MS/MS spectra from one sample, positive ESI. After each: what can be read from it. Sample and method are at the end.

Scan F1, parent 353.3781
81.0705, 6 C6H9+
83.0862, 79 C6H11+
85.1018, 26 C6H13+
95.0862, 4
97.1017, 100 C7H13+
111.1172, 47 C8H15+
125.1327, 10 C9H17+
261.2222, 3
Interpretation: C24H49O+; most likely C24H48O as [M+H]+. No structure assigned. Class: Fatty Acyls. Confidence 0.85. RT 2 s.

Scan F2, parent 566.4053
81.0705, 2
84.0814, 3
95.0859, 2
119.0857, 3
133.0649, 18 C9H9O+
134.0682, 5
144.1019, 7 C7H14NO2+
162.1127, 3
179.1431, 4
203.1430, 8 C14H19O+
204.1466, 4
236.1492, 100 C10H22NO5+
331.2632, 12 C22H35O2+
479.3368, 3
548.3945, 25 C32H54NO6+ (H2O lost)
566.4050, 61 C32H56NO7+ precursor
Interpretation: Ion formula probably C32H56NO7+. RT 338 s.

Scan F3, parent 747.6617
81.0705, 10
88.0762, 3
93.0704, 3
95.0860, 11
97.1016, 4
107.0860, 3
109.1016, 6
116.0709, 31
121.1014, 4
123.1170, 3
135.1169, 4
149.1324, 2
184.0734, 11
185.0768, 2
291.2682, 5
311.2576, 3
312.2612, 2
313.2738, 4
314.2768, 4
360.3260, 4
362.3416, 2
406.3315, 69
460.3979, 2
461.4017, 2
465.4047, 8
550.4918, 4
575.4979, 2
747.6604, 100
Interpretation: Fragments with one fitting formula: 116.0709 C5H10NO2+, 109.1016 C8H13+, 97.1016 C7H13+, 95.0860 C7H11+, 81.0705 C6H9+. Ranked ion formulas (unconfirmed): C46H87N2O5+ (score 0.21, explains 93%). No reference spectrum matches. RT 353 s.

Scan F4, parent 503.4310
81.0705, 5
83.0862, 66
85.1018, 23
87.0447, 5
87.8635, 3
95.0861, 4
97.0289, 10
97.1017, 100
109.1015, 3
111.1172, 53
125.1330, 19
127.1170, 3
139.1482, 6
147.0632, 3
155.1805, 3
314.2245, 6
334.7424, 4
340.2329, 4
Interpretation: Ranked ion formulas (unconfirmed): C29H59O6+ (score 0.81, explains 78%); C30H55N4O2+ (score 0.12, explains 82%). Top candidate: [M+H]+ of C29H58O6. Under C29H59O6+: fragment formulas: 139.1482 C10H19+, 125.1330 C9H17+, 111.1172 C8H15+, 97.1017 C7H13+, 97.0289 C5H5O2+, 95.0861 C7H11+, 87.0447 C4H7O2+, 85.1018 C6H13+, 83.0862 C6H11+, 81.0705 C6H9+. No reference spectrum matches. RT 3 s.

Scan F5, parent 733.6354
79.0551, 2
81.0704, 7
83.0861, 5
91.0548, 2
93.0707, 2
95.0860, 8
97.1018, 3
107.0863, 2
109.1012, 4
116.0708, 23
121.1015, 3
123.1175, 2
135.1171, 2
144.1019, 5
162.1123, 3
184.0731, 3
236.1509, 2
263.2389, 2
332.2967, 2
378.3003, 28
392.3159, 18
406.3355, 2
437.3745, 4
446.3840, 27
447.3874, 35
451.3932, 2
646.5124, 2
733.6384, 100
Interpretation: Fragments with one fitting formula: 144.1019 C7H14NO2+, 116.0708 C5H10NO2+, 109.1012 C8H13+, 107.0863 C8H11+, 97.1018 C7H13+, 95.0860 C7H11+, 91.0548 C7H7+, 83.0861 C6H11+, 81.0704 C6H9+. No confident formula. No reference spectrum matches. RT 356 s.

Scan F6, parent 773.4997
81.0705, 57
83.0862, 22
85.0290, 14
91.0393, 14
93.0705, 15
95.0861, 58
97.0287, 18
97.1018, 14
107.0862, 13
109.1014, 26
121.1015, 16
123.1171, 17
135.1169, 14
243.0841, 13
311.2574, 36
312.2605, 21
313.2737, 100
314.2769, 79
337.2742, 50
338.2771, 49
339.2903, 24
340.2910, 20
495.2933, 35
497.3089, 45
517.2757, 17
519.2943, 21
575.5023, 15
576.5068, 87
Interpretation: Fragments with one fitting formula: 109.1014 C8H13+, 107.0862 C8H11+, 97.1018 C7H13+, 97.0287 C5H5O2+, 95.0861 C7H11+, 93.0705 C7H9+, 91.0393 C3H7O3+, 85.0290 C4H5O2+, 83.0862 C6H11+, 81.0705 C6H9+. No confident formula. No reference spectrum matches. RT 324 s.

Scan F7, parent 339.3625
81.0707, 8 C6H9+
83.0862, 87 C6H11+
85.1018, 24 C6H13+
87.9465, 2
91.0547, 3
93.0707, 4
95.0495, 3
95.0863, 8 C7H11+
97.1017, 100 C7H13+
105.0706, 2
107.0857, 3
109.1017, 3
110.0942, 2
111.1172, 43 C8H15+
123.0805, 3
125.1328, 12 C9H17+
133.1015, 2
135.0808, 2
157.1019, 3
181.8666, 2
212.0065, 2
247.2429, 3
271.1337, 3
Interpretation: C23H47O+; most likely C23H46O as [M+H]+. No structure assigned. Confidence 0.85. RT 3 s.

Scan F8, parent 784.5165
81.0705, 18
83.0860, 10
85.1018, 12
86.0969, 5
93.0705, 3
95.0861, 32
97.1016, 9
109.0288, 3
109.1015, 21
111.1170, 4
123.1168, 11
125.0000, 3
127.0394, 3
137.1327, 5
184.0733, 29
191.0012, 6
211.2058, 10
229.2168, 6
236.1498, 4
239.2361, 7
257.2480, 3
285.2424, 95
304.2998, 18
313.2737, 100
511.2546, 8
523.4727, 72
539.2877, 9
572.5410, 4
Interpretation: Fragments with one fitting formula: 109.1015 C8H13+, 97.1016 C7H13+, 95.0861 C7H11+, 85.1018 C6H13+, 83.0860 C6H11+, 81.0705 C6H9+. No confident formula. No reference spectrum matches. RT 342 s.

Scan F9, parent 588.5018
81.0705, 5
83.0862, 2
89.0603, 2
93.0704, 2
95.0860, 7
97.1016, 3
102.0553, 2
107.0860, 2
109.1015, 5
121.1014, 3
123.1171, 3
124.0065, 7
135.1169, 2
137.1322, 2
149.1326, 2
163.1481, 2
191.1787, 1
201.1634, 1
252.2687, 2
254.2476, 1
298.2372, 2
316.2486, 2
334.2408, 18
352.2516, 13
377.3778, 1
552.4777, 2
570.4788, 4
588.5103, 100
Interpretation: Fragments with one fitting formula: 163.1481 C12H19+, 149.1326 C11H17+, 137.1322 C10H17+, 109.1015 C8H13+, 107.0860 C8H11+, 102.0553 C4H8NO2+, 97.1016 C7H13+, 95.0860 C7H11+, 93.0704 C7H9+, 89.0603 C4H9O2+, 83.0862 C6H11+, 81.0705 C6H9+. Ranked ion formulas (unconfirmed): C34H70NO4S+ (score 0.21, explains 95%). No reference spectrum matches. RT 352 s.

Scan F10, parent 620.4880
79.0548, 2
81.0705, 16 C6H9+
83.0861, 9 C6H11+
85.1017, 3
93.0703, 3
95.0860, 19 C7H11+
97.1017, 10 C7H13+
105.9961, 6 C2H4NO2S+
107.0861, 3
109.1015, 14 C8H13+
111.1173, 4 C8H15+
121.1013, 4
123.1170, 7
124.0065, 48 C2H6NO3S+
135.1170, 3
137.1328, 3
149.1324, 2
150.0221, 2
252.2685, 10 C17H34N+
278.2842, 10 C19H36N+
334.2411, 100 C17H36NO3S+
352.2516, 66 C17H38NO4S+
360.2567, 23 C19H38NO3S+
378.2675, 33 C19H40NO4S+
396.2775, 6 C19H42NO5S+
584.4712, 16 C34H66NO4S+ (2 H2O lost)
602.4810, 24 C34H68NO5S+ (H2O lost)
620.4954, 3 C34H70NO6S+ precursor
Interpretation: [M+H]+ of C34H69NO6S; a weak lead is Sulfobacin A, CC(C)CCCCCCCCCCCC(O)CC(=O)NC(CS(=O)(=O)O)C(O)CCCCCCCCCCCC(C)C or something close to it. Class: Fatty Acyls. Confidence 0.52. RT 350 s.
Chance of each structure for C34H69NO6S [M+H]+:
0.52 Sulfobacin A, CC(C)CCCCCCCCCCCC(O)CC(=O)NC(CS(=O)(=O)O)C(O)CCCCCCCCCCCC(C)C
0.09 CCCCCCCCCCCCCCCC(O)C(=O)NC(CS(=O)(=O)O)C(O)CCCCCCCCCCCCCC
0.39 other

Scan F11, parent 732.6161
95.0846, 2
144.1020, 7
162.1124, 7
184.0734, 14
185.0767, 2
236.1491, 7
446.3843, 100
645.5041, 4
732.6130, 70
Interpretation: Fragments with one fitting formula: 162.1124 C7H16NO3+, 144.1020 C7H14NO2+. Ranked ion formulas (unconfirmed): C42H86NO6S+ (score 0.09, explains 60%). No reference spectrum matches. RT 350 s.

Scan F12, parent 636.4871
79.0548, 4 C6H7+
81.0705, 10 C6H9+
82.0657, 5 C5H8N+
83.0862, 8 C6H11+
93.0703, 7 C7H9+
95.0860, 12 C7H11+
97.1017, 7 C7H13+
105.9960, 3
107.0860, 6 C8H11+
109.1014, 7 C8H13+
121.1013, 8
123.1171, 3
124.0065, 36 C2H6NO3S+
135.1171, 8
138.0220, 5 C3H8NO3S+
149.1327, 5 C11H17+
150.0219, 14 C4H8NO3S+
152.0376, 8 C4H10NO3S+
154.0168, 15 C3H8NO4S+
184.0735, 5
258.2430, 9 C15H32NO2+
278.2842, 57 C19H36N+
360.2566, 94 C19H38NO3S+
378.2672, 100 C19H40NO4S+
421.4044, 3
518.4913, 5
600.4650, 24 C34H66NO5S+ (2 H2O lost)
618.4763, 29 C34H68NO6S+ (H2O lost)
Interpretation: C34H70NO7S+; most likely C34H69NO7S as [M+H]+. No structure assigned. Confidence 0.77. RT 338 s.

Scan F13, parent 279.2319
79.0548, 16 C6H7+
81.0705, 97 C6H9+
83.0861, 16 C6H11+
93.0703, 20 C7H9+
95.0861, 100 C7H11+
97.1015, 13 C7H13+
107.0859, 18 C8H11+
108.0446, 13
109.1015, 56 C8H13+
119.0857, 14 C9H11+
121.1014, 16
123.1171, 33
124.0870, 32
131.0855, 12 C10H11+
133.1016, 14 C10H13+
135.1169, 17
137.1325, 12 C10H17+
145.1015, 13 C11H13+
149.0234, 22
156.0117, 20
159.1170, 11
173.1324, 19
204.0437, 61
215.1066, 11
219.0571, 13
233.1166, 10
233.1547, 10
279.2318, 39 C18H31O2+ precursor
Interpretation: Likely the lipid FA 18:3 (C18H30O2, [M+H]+). Confidence 0.80. RT 14 s.

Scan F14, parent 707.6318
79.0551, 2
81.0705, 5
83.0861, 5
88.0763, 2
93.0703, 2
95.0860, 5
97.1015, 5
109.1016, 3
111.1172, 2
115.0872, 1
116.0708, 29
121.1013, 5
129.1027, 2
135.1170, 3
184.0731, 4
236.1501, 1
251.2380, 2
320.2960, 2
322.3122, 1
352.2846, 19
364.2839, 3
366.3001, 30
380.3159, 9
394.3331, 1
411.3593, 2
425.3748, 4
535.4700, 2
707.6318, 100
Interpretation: Fragments with one fitting formula: 129.1027 C6H13N2O+, 116.0708 C5H10NO2+, 111.1172 C8H15+, 109.1016 C8H13+, 97.1015 C7H13+, 95.0860 C7H11+, 93.0703 C7H9+, 88.0763 C4H10NO+, 83.0861 C6H11+, 81.0705 C6H9+. No confident formula. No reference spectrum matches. RT 341 s.

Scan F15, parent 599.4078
81.0705, 14 C6H9+
93.0704, 19 C7H9+
95.0859, 16 C7H11+
105.0702, 17 C8H9+
107.0859, 16 C8H11+
109.1015, 14 C8H13+
119.0857, 24 C9H11+
121.1014, 19
133.1013, 16 C10H13+
137.0961, 11 C9H13O+
143.0857, 10 C11H11+
145.1012, 21 C11H13+
147.0804, 24 C10H11O+
157.1012, 19 C12H13+
159.1168, 15 C12H15+
161.1324, 9 C12H17+
163.1118, 10 C11H15O+
165.0910, 65 C10H13O2+
171.1167, 14 C13H15+
173.1323, 10 C13H17+
183.1170, 14 C14H15+
185.1326, 11 C14H17+
203.1430, 24 C14H19O+
221.1535, 100 C14H21O2+
247.1692, 19 C16H23O2+
287.2012, 10 C19H27O2+
507.3469, 12 C33H47O4+ (C7H8 lost)
599.4003, 30
Interpretation: Ion formula probably C40H55O4+. Confidence 0.81. RT 357 s.

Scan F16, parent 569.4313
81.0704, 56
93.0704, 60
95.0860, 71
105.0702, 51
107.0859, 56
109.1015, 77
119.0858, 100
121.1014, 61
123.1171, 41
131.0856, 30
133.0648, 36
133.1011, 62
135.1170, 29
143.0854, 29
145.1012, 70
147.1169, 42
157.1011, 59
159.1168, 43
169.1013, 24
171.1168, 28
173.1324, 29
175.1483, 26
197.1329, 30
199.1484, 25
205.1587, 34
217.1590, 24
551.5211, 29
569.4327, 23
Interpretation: Fragments with one fitting formula: 173.1324 C13H17+, 171.1168 C13H15+, 169.1013 C13H13+, 159.1168 C12H15+, 157.1011 C12H13+, 147.1169 C11H15+, 145.1012 C11H13+, 143.0854 C11H11+, 133.1011 C10H13+, 131.0856 C10H11+, 119.0858 C9H11+, 109.1015 C8H13+, 107.0859 C8H11+, 105.0702 C8H9+, 95.0860 C7H11+, 93.0704 C7H9+, 81.0704 C6H9+. No confident formula. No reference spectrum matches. RT 345 s.

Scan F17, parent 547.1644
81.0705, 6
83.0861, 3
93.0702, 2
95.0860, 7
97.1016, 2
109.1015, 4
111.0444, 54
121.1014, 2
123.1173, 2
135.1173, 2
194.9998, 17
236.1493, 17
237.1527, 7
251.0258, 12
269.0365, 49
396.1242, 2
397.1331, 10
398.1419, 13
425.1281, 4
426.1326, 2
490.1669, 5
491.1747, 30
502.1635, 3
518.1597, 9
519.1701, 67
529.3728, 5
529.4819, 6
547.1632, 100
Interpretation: Losses from the precursor: CO to 519.1701. Fragments with one fitting formula: 111.0444 C6H7O2+, 109.1015 C8H13+, 95.0860 C7H11+, 81.0705 C6H9+. No confident formula. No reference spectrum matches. RT 349 s.

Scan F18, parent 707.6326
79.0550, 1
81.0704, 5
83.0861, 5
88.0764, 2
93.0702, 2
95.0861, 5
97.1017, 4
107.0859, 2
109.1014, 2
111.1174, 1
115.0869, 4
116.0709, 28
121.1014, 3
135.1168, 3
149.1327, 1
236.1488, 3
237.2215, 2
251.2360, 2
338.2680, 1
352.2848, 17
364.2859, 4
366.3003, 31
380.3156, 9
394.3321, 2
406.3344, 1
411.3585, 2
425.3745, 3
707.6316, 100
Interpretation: Fragments with one fitting formula: 116.0709 C5H10NO2+, 115.0869 C5H11N2O+, 109.1014 C8H13+, 107.0859 C8H11+, 97.1017 C7H13+, 95.0861 C7H11+, 93.0702 C7H9+, 88.0764 C4H10NO+, 83.0861 C6H11+, 81.0704 C6H9+. No confident formula. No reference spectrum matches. RT 364 s.

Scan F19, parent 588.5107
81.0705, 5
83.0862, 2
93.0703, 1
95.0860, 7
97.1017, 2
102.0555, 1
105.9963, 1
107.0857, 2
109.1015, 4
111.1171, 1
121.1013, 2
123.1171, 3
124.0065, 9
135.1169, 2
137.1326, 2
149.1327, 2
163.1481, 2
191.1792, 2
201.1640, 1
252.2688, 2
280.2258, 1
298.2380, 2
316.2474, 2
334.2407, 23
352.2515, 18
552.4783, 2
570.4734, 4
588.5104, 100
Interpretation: Fragments with one fitting formula: 163.1481 C12H19+, 149.1327 C11H17+, 137.1326 C10H17+, 111.1171 C8H15+, 109.1015 C8H13+, 107.0857 C8H11+, 97.1017 C7H13+, 95.0860 C7H11+, 93.0703 C7H9+, 83.0862 C6H11+, 81.0705 C6H9+. No confident formula. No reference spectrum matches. RT 344 s.

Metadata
Mass spectrometer: Q Exactive
Run type: blank
Study: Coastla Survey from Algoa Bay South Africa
